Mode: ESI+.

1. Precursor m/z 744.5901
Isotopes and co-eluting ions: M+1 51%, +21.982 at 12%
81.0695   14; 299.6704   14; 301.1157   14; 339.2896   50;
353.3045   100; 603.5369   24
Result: Best ion formula, uncertain: C42H83NO7P+. Retention 1057 s. CE 30.
Fragment ions: m/z 353.3045 C22H41O3+; m/z 339.2896 C21H39O3+; m/z 81.0695 C6H9+

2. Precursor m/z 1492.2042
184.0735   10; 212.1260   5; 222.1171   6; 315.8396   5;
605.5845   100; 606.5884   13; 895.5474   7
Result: Best ion formula, uncertain: C84H169N2O14P2+. Another ion of the same compound would help confirm this. Some main peaks are unassigned, so the spectrum may be mixed. Retention 1057 s. CE 30.

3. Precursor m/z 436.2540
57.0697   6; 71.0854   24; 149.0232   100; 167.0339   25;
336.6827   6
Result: By mass alone: 71.0854 C5H11+, 57.0697 C4H9+. Formula: undetermined. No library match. The spectrum may be mixed. Retention 1057 s. CE 30.

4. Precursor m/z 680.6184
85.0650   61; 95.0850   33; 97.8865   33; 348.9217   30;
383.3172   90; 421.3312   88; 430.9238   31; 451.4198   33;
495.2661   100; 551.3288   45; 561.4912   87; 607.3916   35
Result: Best ion formula, uncertain: C42H82NO5+. Some main peaks are unassigned, so the spectrum may be mixed. The spectrum may be mixed. Retention 1058 s. CE 30.

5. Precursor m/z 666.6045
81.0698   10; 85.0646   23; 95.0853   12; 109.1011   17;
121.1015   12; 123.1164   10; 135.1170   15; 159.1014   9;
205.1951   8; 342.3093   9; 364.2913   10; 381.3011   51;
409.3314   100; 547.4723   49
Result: Ion C41H80NO5+, likely [M+NH4]+ of C41H76O5; structure open. This scan alone may not settle the call. The spectrum may be mixed. Retention 1058 s. CE 30.
Fragment ions: m/z 409.3314 C25H45O4+; m/z 205.1951 C15H25+; m/z 159.1014 C8H15O3+; m/z 135.1170 C10H15+; m/z 123.1164 C9H15+; m/z 121.1015 C9H13+; m/z 109.1011 C8H13+; m/z 95.0853 C7H11+; m/z 85.0646 C5H9O+; m/z 81.0698 C6H9+

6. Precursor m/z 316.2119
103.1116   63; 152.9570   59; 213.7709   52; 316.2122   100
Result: Best ion formula, uncertain: C16H30NO5+. The spectrum may be mixed. Retention 1058 s. CE 30.

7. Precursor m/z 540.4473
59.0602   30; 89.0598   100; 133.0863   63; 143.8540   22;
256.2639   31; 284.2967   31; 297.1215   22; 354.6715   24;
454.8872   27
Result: Composition C28H62NO8+; not identified further. This scan alone may not settle the call. The spectrum may be mixed. Retention 1058 s. CE 30.
Fragment ions: m/z 256.2639 C16H34NO+

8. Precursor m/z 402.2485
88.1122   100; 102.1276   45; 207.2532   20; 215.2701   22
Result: Best ion formula, uncertain: C20H36NO7+. Another ion of the same compound would help confirm this. The spectrum may be mixed. Retention 1058 s. CE 30.
Fragment ions: m/z 102.1276 C6H16N+; m/z 88.1122 C5H14N+

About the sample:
Organism or sample type: Caenorhabditis elegans
Mass spectrometer: Thermo Orbitrap ID-X Tribrid
Sample metadata: medium: NGM plates with OP50, 51 mM NaCl; time: day 1 adult; genotype: wild type; material: whole worms (day 1 adults); method: positive mode lipidomics, C18; sample source: C.Elegans tissue
Project: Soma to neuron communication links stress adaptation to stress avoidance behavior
